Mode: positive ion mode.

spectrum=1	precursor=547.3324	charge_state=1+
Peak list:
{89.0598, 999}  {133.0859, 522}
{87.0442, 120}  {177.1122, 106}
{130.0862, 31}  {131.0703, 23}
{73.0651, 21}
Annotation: [M+H]+ of C24H50O13, probably dodecaethylene glycol, OCCOCCOCCOCCOCCOCCOCCOCCOCCOCCOCCOCCO. Retention time: 3.0 min.
Fragment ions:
- 87.0442 C4H7O2+
- 89.0598 C4H9O2+
- 133.0859 C6H13O3+
- 177.1122 C8H17O4+
Candidates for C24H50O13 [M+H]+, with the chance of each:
- dodecaethylene glycol, OCCOCCOCCOCCOCCOCCOCCOCCOCCOCCOCCOCCO 0.84
- not listed 0.16

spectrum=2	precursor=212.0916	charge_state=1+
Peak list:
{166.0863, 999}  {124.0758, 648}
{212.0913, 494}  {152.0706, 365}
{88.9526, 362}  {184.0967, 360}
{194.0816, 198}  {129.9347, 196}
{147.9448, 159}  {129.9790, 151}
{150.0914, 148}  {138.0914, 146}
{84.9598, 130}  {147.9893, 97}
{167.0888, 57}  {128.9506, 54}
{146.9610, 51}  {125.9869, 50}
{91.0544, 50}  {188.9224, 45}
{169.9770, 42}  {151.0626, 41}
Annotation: Likely formula C10H13NO4 ([M+H]+, ion C10H14NO4+). Retention time: 3.0 min.
Fragment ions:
- 91.0544 C7H7+ (loss of C3H7NO4)
- 124.0758 C7H10NO+ (loss of C3H4O3)
- 138.0914 C8H12NO+ (loss of C2H2O3)
- 150.0914 C9H12NO+ (loss of CH2O3)
- 152.0706 C8H10NO2+ (loss of C2H4O2)
- 166.0863 C9H12NO2+ (loss of CH2O2)
- 184.0967 C9H14NO3+ (loss of CO)
- 194.0816 C10H12NO3+ (loss of H2O)
- 212.0913 C10H14NO4+ precursor

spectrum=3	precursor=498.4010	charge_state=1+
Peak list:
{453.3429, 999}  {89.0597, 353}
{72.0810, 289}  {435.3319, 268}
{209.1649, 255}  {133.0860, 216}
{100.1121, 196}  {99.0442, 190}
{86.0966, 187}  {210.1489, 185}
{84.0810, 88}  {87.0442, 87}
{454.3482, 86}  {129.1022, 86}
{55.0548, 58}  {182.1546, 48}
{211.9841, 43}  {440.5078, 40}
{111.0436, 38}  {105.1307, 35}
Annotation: Tentative composition C26H52N5O4+. Retention time: 3.0 min.
Fragment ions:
- 55.0548 C4H7+
- 72.0810 C4H10N+
- 84.0810 C5H10N+
- 86.0966 C5H12N+
- 87.0442 C4H7O2+
- 99.0442 C5H7O2+
- 100.1121 C6H14N+
- 129.1022 C6H13N2O+
- 182.1546 C11H20NO+
- 209.1649 C12H21N2O+
- 210.1489 C12H20NO2+
- 435.3319 C24H43N4O3+ (loss of C2H9NO)
- 453.3429 C24H45N4O4+ (loss of C2H7N)
Candidates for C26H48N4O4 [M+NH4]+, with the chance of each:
- O=C1CCCCCCC(=O)NCCCCCCNC(=O)CCCCC(=O)NCCCCCCN1 (in silico) 0.17
- not listed 0.83

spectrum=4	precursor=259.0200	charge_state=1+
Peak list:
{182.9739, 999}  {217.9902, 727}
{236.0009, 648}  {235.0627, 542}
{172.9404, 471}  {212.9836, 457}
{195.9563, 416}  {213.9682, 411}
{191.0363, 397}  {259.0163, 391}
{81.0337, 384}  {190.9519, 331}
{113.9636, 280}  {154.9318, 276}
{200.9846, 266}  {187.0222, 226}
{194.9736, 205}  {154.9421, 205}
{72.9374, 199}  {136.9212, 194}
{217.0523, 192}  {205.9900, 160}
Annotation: Likely inorganic or metal-containing ion. Retention time: 3.0 min.

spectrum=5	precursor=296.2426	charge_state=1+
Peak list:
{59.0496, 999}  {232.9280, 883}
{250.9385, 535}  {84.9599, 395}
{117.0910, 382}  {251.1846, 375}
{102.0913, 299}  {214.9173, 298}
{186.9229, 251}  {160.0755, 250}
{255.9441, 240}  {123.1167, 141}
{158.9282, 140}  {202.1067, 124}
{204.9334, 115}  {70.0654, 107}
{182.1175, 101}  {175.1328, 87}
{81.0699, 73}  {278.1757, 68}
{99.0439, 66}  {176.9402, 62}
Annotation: Tentative composition C14H34NO5+. This scan alone may not settle the call. Some main peaks are unassigned, so the spectrum may be mixed. Retention time: 3.0 min.

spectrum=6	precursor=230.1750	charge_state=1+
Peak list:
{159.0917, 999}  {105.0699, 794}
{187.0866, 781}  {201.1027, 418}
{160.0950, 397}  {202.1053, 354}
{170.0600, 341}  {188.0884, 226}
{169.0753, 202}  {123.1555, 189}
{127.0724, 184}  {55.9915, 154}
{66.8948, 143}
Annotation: Tentative composition C12H24NO3+. This scan alone may not settle the call. Retention time: 2.9 min.

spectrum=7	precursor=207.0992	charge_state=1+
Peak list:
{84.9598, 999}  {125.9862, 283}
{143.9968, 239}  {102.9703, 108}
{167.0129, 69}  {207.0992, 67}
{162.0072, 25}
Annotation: Tentative composition C10H16NaO3+. This ion alone may not settle the call. Some main peaks are unassigned, so the spectrum may be mixed. Retention time: 2.9 min.

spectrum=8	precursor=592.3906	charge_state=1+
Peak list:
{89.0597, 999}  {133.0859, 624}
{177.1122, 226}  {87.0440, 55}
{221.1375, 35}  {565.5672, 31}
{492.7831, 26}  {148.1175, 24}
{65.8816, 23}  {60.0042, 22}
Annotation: Likely formula C26H54O13 ([M+NH4]+, ion C26H58NO13+). Retention time: 3.0 min.
Fragment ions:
- 87.0440 C4H7O2+
- 89.0597 C4H9O2+
- 133.0859 C6H13O3+
- 177.1122 C8H17O4+
Candidates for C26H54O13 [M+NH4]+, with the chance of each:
- CCOCCOCCOCCOCCOCCOCCOCCOCCOCCOCCOCCOCCO 0.43
- OCCOCCOCCOCCOCCOCCCCOCCOCCOCCOCCOCCOCCO 0.05
- not listed 0.52

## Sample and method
Species: Mus musculus
Instrument: Q Exactive
Study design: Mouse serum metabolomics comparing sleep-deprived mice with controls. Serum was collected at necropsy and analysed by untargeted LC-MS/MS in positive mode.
Sample metadata: strain: C57BL/6N; material: serum; extract: methanol-water (4:1); method: C18 reverse phase, positive mode, Q Exactive; treatment: sleep deprivation
Dataset: ONR Primary - plasma
